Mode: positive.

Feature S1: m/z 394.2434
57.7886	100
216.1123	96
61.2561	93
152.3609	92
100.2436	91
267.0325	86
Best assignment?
Best ion formula, uncertain: C18H36NO8+. Another ion of the same compound would help confirm this. Some main peaks are unassigned, so the spectrum may be mixed. The spectrum may be mixed. Retention 1634 s. CE 30.

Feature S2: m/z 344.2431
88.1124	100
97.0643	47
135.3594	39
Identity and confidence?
Best ion formula, uncertain: C18H34NO5+. The spectrum may be mixed. Retention 1634 s. CE 30.
Peak assignments: 97.0643 C6H9O+; 88.1124 C5H14N+

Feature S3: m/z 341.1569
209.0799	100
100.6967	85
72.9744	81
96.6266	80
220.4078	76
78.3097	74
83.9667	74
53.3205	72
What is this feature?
Best ion formula, uncertain: C15H26NaO7+. Another ion of the same compound would help confirm this. Some main peaks are unassigned, so the spectrum may be mixed. The spectrum may be mixed. Retention 1634 s. CE 30.

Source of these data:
Source: Caenorhabditis elegans
MS platform: Thermo Orbitrap ID-X Tribrid
Study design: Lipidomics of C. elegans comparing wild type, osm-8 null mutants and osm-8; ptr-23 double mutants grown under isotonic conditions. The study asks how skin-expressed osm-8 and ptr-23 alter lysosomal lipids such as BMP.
Sample metadata: material: whole worms (day 1 adults); time: day 1 adult; genotype: wild type; medium: NGM plates with OP50, 51 mM NaCl; method: positive mode lipidomics, C18
Title: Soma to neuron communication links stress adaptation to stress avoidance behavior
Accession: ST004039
